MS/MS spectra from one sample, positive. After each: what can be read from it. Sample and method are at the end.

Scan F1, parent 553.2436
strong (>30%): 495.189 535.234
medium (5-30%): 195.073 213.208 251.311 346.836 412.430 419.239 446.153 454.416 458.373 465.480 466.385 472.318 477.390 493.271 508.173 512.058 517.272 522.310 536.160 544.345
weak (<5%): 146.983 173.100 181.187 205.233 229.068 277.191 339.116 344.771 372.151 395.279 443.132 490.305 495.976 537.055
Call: Precursor loses H2O to 535.234. Ranked ion formulas (unconfirmed): C30H32F3N4O3+ (score 0.16, explains 46%). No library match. It comes off at 8.6 min.

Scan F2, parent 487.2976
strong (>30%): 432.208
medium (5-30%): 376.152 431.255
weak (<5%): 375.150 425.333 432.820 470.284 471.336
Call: Composition C29H44O4P+; not identified further. This scan alone may not settle the call. Much of the strong signal is not assigned to this ion. It comes off at 10.2 min.

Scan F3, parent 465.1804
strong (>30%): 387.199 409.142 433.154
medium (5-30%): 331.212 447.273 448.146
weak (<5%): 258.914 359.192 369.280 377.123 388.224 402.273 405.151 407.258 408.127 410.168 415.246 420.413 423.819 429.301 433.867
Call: Precursor loses CH4O to 433.154. Ranked ion formulas (unconfirmed): C29H25N2O4+ (score 0.17, explains 50%). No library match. It comes off at 9.1 min.

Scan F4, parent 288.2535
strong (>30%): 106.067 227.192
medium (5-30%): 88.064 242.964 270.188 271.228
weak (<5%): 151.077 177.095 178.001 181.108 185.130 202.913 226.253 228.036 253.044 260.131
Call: Ion formula probably C16H34NO3+. Much of the strong signal is not assigned to this ion. It comes off at 9.3 min.

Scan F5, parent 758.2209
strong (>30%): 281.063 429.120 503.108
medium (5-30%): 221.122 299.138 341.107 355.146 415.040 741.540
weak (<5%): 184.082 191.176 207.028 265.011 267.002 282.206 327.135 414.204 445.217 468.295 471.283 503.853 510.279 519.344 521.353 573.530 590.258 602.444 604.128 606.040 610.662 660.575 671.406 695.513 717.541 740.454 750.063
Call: Reads as siloxane background ion. This scan alone may not settle the call. Estimated probability 0.93. It comes off at 9.5 min.

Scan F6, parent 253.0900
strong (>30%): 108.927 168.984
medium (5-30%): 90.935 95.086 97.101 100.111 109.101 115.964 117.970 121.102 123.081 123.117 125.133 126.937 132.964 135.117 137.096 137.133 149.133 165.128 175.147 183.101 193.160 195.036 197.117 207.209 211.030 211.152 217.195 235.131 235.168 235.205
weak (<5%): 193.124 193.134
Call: Low-mass fragments fit 165.128 C11H17O+, 149.133 C11H17+, 135.117 C10H15+, 123.117 C9H15+, 123.081 C8H11O+, 121.102 C9H13+, 109.101 C8H13+, 97.101 C7H13+, 95.086 C7H11+. No formula scored well. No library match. It comes off at 9.6 min.

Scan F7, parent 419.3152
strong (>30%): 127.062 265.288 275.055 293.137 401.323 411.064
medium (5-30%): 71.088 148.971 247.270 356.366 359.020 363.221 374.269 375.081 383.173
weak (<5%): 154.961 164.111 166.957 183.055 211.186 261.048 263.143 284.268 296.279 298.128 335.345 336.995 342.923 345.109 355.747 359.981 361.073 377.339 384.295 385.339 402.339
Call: Ion formula probably C26H43O4+. Much of the strong signal is not assigned to this ion. It comes off at 11.8 min.

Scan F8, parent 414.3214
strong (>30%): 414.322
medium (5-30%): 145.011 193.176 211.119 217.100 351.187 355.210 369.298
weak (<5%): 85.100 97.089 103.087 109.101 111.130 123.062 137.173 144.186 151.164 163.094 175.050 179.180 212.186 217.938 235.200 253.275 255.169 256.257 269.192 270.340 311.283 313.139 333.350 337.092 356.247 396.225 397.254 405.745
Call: Low-mass fragments fit 109.101 C8H13+, 103.087 C4H11N2O+. No formula scored well. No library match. It comes off at 10.7 min.

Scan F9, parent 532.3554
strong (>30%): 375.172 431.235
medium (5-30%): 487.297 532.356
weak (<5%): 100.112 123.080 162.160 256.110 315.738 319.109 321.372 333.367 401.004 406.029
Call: Precursor loses C2H7N to 487.297. Ranked ion formulas (unconfirmed): C31H51NO4P+ (score 0.26, explains 83%). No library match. It comes off at 9.7 min.

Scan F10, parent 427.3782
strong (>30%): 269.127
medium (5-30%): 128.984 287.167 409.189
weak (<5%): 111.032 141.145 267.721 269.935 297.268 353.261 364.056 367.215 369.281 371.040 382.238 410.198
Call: Composition C26H51O4+; not identified further. This scan alone may not settle the call. Much of the strong signal is not assigned to this ion. It comes off at 8.7 min.

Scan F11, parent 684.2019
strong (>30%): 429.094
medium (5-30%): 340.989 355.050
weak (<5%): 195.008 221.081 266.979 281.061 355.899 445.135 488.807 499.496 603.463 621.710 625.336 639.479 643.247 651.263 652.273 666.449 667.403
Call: Reads as siloxane background ion. This scan alone may not settle the call. Estimated probability 0.93. It comes off at 11.0 min.

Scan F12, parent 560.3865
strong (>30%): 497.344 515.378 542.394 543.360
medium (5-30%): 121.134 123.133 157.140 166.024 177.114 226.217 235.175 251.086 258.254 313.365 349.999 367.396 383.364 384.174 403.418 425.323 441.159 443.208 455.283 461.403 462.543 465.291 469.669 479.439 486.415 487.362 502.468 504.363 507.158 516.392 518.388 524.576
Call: Precursor loses NH3 to 543.360. Low-mass fragments fit 166.024 C6H4N3O3+. No formula scored well. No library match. It comes off at 10.1 min.

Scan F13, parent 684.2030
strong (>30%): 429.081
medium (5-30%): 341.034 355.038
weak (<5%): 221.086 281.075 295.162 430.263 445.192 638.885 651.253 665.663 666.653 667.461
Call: Reads as siloxane background ion. This scan alone may not settle the call. Estimated probability 0.93. It comes off at 8.1 min.

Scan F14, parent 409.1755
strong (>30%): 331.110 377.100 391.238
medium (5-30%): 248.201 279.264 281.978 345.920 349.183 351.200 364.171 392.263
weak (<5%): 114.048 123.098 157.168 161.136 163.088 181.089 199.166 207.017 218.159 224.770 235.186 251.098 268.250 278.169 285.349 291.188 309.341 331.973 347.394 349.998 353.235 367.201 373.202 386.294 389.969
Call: Ion formula probably C23H25N2O5+. Much of the strong signal is not assigned to this ion. It comes off at 8.7 min.

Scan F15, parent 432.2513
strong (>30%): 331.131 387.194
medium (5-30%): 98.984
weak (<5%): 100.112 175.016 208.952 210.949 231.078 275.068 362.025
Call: Precursor loses C2H7N to 387.194. Ranked ion formulas (unconfirmed): C21H39NO6P+ (score 0.47, explains 87%). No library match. It comes off at 9.3 min.

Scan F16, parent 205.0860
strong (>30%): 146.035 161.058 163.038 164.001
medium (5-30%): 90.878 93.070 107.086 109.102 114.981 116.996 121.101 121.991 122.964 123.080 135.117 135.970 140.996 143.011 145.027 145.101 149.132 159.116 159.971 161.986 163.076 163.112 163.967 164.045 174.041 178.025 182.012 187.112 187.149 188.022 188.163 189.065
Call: Ion formula probably C12H13O3+. The call may need more than this one scan. It comes off at 9.0 min.

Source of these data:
Organism: Mus musculus
Instrument: LTQ Orbitrap Velos
Study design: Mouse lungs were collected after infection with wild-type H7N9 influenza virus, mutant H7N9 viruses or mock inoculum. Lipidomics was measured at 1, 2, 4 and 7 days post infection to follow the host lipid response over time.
Sample metadata: time: 4 days; material: lung; method: lipidomics LC-MS/MS positive mode, LTQ Orbitrap Velos
Project: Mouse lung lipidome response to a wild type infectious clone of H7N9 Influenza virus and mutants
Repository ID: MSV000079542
